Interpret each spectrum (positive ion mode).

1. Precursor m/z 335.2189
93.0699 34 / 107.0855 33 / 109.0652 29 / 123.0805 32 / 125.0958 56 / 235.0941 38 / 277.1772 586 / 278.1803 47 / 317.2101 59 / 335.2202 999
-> Ion C18H32NaO4+, likely [M+Na]+ of C18H32O4; structure open. A better scan would help confirm this. Retention 4.1 min.
Annotated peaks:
  93.0699: C7H9+
  107.0855: C8H11+
  109.0652: C7H9O+
  123.0805: C8H11O+
  125.0958: C8H13O+
  235.0941: C11H16NaO4+
  277.1772: C15H26NaO3+ loss of C3H6O
  317.2101: C18H30NaO3+ loss of H2O
  335.2202: precursor

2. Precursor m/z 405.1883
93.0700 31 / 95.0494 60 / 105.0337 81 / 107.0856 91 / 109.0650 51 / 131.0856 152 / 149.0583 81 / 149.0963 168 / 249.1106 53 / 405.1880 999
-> Small ions: 149.0963 C10H13O+, 131.0856 C10H11+, 109.0650 C7H9O+, 107.0856 C8H11+, 95.0494 C6H7O+, 93.0700 C7H9+. Retention 4.1 min.

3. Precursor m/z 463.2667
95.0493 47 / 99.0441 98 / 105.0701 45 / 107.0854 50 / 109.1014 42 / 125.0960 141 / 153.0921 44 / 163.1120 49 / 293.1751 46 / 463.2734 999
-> Small ions: 163.1120 C11H15O+, 125.0960 C8H13O+, 109.1014 C8H13+, 107.0854 C8H11+, 105.0701 C8H9+, 99.0441 C5H7O2+, 95.0493 C6H7O+. Ranked ion formulas (unconfirmed): C26H39O7+ (95% of fragment height); C24H40NaO7+ (95% of fragment height). Retention 4.1 min.

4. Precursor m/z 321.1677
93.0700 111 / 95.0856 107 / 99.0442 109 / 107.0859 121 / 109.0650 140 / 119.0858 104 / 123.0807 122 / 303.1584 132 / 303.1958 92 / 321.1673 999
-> Precursor loses H2O to 303.1584. Small ions: 123.0807 C8H11O+, 119.0858 C9H11+, 109.0650 C7H9O+, 107.0859 C8H11+, 99.0442 C5H7O2+, 95.0856 C7H11+, 93.0700 C7H9+. Retention 4.1 min.

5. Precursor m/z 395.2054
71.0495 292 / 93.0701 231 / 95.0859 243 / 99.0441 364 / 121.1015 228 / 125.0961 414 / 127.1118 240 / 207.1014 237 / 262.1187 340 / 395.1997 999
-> Small ions: 127.1118 C8H15O+, 125.0961 C8H13O+, 121.1015 C9H13+, 99.0441 C5H7O2+, 95.0859 C7H11+, 93.0701 C7H9+, 71.0495 C4H7O+. Retention 4.1 min.

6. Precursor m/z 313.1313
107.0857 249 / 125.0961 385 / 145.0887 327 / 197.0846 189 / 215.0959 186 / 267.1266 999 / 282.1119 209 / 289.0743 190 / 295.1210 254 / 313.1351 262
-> Precursor loses H2O to 295.1210, CH2O2 to 267.1266. Small ions: 125.0961 C8H13O+, 107.0857 C8H11+. Ranked ion formulas (unconfirmed): C15H22ClN2O3+ (83% of fragment height). Retention 4.1 min.

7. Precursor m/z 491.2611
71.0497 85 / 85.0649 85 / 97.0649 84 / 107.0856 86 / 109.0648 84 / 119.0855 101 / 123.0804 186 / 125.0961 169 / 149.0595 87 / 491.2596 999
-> Best ion formula, uncertain: C25H40NaO8+. Retention 4.1 min.
Annotated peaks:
  71.0497: C4H7O+
  85.0649: C5H9O+
  97.0649: C6H9O+
  107.0856: C8H11+
  109.0648: C7H9O+
  119.0855: C9H11+
  123.0804: C8H11O+
  125.0961: C8H13O+
  149.0595: C9H9O2+
  491.2596: precursor

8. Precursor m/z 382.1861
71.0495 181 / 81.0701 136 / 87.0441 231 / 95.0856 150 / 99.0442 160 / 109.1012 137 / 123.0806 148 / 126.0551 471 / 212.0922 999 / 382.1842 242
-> Ranked ion formulas (unconfirmed): C19H28NO7+ (100% of fragment height). Under C19H28NO7+: main product ions: 212.0922 C10H14NO4+, 123.0806 C8H11O+, 109.1012 C8H13+, 99.0442 C5H7O2+, 95.0856 C7H11+, 87.0441 C4H7O2+, 81.0701 C6H9+, 71.0495 C4H7O+. Retention 4.1 min.

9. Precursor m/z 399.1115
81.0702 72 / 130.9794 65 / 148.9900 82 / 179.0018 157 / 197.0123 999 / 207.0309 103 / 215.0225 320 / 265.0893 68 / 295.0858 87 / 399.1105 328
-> Ranked ion formulas (unconfirmed): C19H19N4O4S+ (97% of fragment height). If right, neutral C19H18N4O4S, [M+H]+. Under C19H19N4O4S+: assigned ions: 295.0858 C12H15N4O3S+, 215.0225 C6H7N4O3S+, 197.0123 C6H5N4O2S+, 148.9900 C4H5O4S+, 130.9794 C4H3O3S+, 81.0702 C6H9+. Retention 4.2 min.

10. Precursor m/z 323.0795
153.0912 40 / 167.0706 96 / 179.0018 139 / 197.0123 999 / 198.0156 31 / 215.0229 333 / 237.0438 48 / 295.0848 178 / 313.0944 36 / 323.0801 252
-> Likely metal adduct ion. Retention 4.2 min.

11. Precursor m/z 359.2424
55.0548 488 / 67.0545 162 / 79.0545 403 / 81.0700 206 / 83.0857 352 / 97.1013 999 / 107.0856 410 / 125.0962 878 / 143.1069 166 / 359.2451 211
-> Ranked ion formulas (unconfirmed): C19H35O6+ (100% of fragment height). If right, neutral C19H34O6, [M+H]+. Under C19H35O6+: fragment formulas: 143.1069 C8H15O2+, 125.0962 C8H13O+, 107.0856 C8H11+, 97.1013 C7H13+, 83.0857 C6H11+, 81.0700 C6H9+, 79.0545 C6H7+, 67.0545 C5H7+, 55.0548 C4H7+. Retention 4.2 min.

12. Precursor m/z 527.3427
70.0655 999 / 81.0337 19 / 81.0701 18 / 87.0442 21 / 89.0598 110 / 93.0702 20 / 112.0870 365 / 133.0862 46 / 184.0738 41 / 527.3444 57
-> Small ions: 112.0870 C5H10N3+, 89.0598 C4H9O2+, 70.0655 C4H8N+. Ranked ion formulas (unconfirmed): C26H47N4O7+ (94% of fragment height). Retention 4.2 min.

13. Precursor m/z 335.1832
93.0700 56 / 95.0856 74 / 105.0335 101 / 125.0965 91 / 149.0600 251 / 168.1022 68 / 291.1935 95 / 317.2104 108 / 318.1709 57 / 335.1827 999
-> Best ion formula, uncertain: C17H28NaO5+. Another ion of the same compound would help confirm this. Retention 4.2 min.
Annotated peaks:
  93.0700: C7H9+
  95.0856: C7H11+
  105.0335: C7H5O+
  125.0965: C8H13O+
  149.0600: C9H9O2+
  291.1935: C16H28NaO3+ loss of CO2
  335.1827: precursor

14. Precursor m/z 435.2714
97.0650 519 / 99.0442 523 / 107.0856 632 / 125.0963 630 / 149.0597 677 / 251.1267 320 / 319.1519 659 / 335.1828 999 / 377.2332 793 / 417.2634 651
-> Small ions: 125.0963 C8H13O+, 107.0856 C8H11+, 99.0442 C5H7O2+, 97.0650 C6H9O+. Ranked ion formulas (unconfirmed): C23H40NaO6+ (82% of fragment height). Retention 4.2 min.

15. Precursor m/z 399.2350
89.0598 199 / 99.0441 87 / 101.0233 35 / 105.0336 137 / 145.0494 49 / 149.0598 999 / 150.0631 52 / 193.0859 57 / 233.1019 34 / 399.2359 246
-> Ion C19H36NaO7+, likely [M+Na]+ of C19H36O7; structure open. A better scan would help confirm this. Retention 4.2 min.
Annotated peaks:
  89.0598: C4H9O2+
  99.0441: C5H7O2+
  105.0336: C7H5O+
  145.0494: C6H9O4+
  149.0598: C9H9O2+
  193.0859: C11H13O3+
  399.2359: precursor

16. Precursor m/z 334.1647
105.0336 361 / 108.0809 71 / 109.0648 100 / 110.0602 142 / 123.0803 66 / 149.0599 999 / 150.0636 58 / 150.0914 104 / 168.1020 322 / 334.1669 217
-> Ion C18H24NO5+, likely [M+H]+ of C18H23NO5; structure open. Class: Benzene and substituted derivatives. Retention 4.2 min.
Annotated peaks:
  105.0336: C7H5O+
  108.0809: C7H10N+
  109.0648: C7H9O+
  110.0602: C6H8NO+
  123.0803: C8H11O+
  149.0599: C9H9O2+
  150.0914: C9H12NO+
  168.1020: C9H14NO2+
  334.1669: precursor

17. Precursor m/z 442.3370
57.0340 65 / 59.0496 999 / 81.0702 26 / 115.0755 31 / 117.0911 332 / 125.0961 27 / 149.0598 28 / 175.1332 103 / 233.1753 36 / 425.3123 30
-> [M+NH4]+ of C21H44O8, probably PPG (7), CC(O)COC(C)COC(C)COC(C)COC(C)COC(C)COC(C)CO. Class: Organooxygen compounds. Retention 4.2 min.
Annotated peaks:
  57.0340: C3H5O+
  59.0496: C3H7O+
  117.0911: C6H13O2+
  175.1332: C9H19O3+
Candidates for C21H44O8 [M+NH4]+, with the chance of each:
  0.85 PPG (7), CC(O)COC(C)COC(C)COC(C)COC(C)COC(C)COC(C)CO
  0.03 CC(O)COCC(C)OCC(C)OCC(C)OCC(C)OCC(C)OCC(C)O
  0.12 none of these

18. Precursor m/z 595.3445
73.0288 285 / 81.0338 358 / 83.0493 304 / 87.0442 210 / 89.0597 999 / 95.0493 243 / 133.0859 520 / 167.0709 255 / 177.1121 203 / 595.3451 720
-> Small ions: 167.0709 C9H11O3+, 133.0859 C6H13O3+, 95.0493 C6H7O+, 89.0597 C4H9O2+, 87.0442 C4H7O2+, 83.0493 C5H7O+, 81.0338 C5H5O+, 73.0288 C3H5O2+. Ranked ion formulas (unconfirmed): C30H52NaO10+ (96% of fragment height). Retention 4.2 min.

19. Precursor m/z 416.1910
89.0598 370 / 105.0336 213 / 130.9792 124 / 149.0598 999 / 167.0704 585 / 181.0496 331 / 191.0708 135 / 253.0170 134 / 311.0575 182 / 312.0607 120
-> Best ion formula, uncertain: C19H30NO9+. Another ion of the same compound would help confirm this. Retention 4.2 min.
Annotated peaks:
  89.0598: C4H9O2+
  105.0336: C7H5O+
  149.0598: C9H9O2+
  167.0704: C9H11O3+
  181.0496: C9H9O4+
  191.0708: C11H11O3+

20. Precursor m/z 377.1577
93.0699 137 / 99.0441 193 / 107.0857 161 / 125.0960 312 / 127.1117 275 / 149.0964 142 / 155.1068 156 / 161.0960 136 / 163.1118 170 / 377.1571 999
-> Small ions: 163.1118 C11H15O+, 155.1068 C9H15O2+, 149.0964 C10H13O+, 127.1117 C8H15O+, 125.0960 C8H13O+, 107.0857 C8H11+, 99.0441 C5H7O2+, 93.0699 C7H9+. Ranked ion formulas (unconfirmed): C20H25O7+ (96% of fragment height). Retention 4.2 min.

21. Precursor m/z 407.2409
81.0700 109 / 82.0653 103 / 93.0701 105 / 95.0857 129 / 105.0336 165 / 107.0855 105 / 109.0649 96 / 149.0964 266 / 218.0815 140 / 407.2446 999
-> Small ions: 149.0964 C10H13O+, 109.0649 C7H9O+, 107.0855 C8H11+, 95.0857 C7H11+, 93.0701 C7H9+, 82.0653 C5H8N+, 81.0700 C6H9+. Retention 4.2 min.

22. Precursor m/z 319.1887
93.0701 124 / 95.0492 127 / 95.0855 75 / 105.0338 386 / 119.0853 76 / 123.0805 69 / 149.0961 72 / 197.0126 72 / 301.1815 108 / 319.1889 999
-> Ranked ion formulas (unconfirmed): C19H27O4+ (85% of fragment height). Under C19H27O4+: assigned ions: 149.0961 C10H13O+, 123.0805 C8H11O+, 119.0853 C9H11+, 105.0338 C7H5O+, 95.0855 C7H11+, 95.0492 C6H7O+, 93.0701 C7H9+. Retention 4.2 min.

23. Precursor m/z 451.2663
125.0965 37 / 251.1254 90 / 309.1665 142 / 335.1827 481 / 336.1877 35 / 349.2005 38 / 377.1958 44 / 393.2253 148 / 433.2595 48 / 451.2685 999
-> Small ions: 125.0965 C8H13O+. Retention 4.2 min.

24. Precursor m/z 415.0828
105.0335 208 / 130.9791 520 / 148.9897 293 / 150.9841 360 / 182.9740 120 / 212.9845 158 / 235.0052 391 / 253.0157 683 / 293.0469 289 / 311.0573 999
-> Reads as iron adduct ion (FeC17H26NO5Cl+). Retention 4.2 min.

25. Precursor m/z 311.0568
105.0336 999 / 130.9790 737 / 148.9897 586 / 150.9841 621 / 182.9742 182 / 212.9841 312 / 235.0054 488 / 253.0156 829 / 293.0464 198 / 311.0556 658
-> Precursor loses H2O to 293.0464. Retention 4.3 min.

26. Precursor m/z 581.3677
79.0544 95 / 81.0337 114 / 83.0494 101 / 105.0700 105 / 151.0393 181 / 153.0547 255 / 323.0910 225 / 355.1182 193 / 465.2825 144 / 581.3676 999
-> Small ions: 153.0547 C8H9O3+, 105.0700 C8H9+, 83.0494 C5H7O+, 81.0337 C5H5O+, 79.0544 C6H7+. Retention 4.3 min.

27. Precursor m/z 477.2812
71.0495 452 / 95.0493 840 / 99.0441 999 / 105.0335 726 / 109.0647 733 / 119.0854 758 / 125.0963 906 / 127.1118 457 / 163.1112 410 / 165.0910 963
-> Small ions: 127.1118 C8H15O+, 125.0963 C8H13O+, 119.0854 C9H11+, 109.0647 C7H9O+, 99.0441 C5H7O2+, 95.0493 C6H7O+, 71.0495 C4H7O+. Ranked ion formulas (unconfirmed): C22H41N2O9+ (100% of fragment height). Retention 4.3 min.

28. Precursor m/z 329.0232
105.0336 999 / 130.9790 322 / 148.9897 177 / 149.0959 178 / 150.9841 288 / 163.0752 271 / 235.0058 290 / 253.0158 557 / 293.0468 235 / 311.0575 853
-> Precursor loses HCl to 293.0468. Retention 4.3 min.

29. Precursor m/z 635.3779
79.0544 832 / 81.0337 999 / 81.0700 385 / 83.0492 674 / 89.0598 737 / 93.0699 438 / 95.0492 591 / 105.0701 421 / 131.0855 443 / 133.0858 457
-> Ranked ion formulas (unconfirmed): C35H55O10+ (100% of fragment height). Under C35H55O10+: fragment formulas: 131.0855 C10H11+, 105.0701 C8H9+, 95.0492 C6H7O+, 93.0699 C7H9+, 83.0492 C5H7O+, 81.0700 C6H9+, 81.0337 C5H5O+, 79.0544 C6H7+. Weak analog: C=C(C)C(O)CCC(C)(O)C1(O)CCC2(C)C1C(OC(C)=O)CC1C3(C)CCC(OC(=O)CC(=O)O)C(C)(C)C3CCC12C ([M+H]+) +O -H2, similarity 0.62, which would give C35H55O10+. Retention 4.3 min.

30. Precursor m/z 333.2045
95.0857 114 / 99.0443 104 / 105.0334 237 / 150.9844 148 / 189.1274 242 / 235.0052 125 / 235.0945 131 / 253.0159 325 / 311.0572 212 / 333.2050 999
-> Ion formula C20H29O4+; adduct and structure open. A better scan would help confirm this. Retention 4.3 min.
Annotated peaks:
  95.0857: C7H11+
  99.0443: C5H7O2+
  105.0334: C7H5O+
  189.1274: C13H17O+
  333.2050: precursor

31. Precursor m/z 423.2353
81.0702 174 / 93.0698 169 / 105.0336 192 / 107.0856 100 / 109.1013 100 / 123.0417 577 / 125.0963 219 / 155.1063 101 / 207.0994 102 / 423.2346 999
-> Small ions: 125.0963 C8H13O+, 109.1013 C8H13+, 107.0856 C8H11+, 93.0698 C7H9+, 81.0702 C6H9+. Ranked ion formulas (unconfirmed): C21H36NaO7+ (96% of fragment height). Retention 4.3 min.

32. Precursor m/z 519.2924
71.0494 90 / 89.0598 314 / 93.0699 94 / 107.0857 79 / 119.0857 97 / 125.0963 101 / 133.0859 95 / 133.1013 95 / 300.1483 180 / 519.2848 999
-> Small ions: 133.1013 C10H13+, 133.0859 C6H13O3+, 125.0963 C8H13O+, 119.0857 C9H11+, 107.0857 C8H11+, 93.0699 C7H9+, 89.0598 C4H9O2+, 71.0494 C4H7O+. Retention 4.3 min.

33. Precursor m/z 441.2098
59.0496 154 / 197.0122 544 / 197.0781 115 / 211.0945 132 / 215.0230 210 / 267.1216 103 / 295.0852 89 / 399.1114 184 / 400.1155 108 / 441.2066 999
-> Small ions: 59.0496 C3H7O+. Retention 4.3 min.

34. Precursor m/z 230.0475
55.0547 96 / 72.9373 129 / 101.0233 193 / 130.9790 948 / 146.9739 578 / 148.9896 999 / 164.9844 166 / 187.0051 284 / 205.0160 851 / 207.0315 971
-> Small ions: 101.0233 C4H5O3+, 55.0547 C4H7+. Retention 4.3 min.

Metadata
Instrument: Q Exactive
Study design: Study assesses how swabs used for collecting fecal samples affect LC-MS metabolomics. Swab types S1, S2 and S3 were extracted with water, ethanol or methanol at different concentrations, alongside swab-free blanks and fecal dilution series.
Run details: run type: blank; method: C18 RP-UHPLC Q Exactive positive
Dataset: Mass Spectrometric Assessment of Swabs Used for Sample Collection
Keywords: Swab, metabolomics, GNPS, feces
Repository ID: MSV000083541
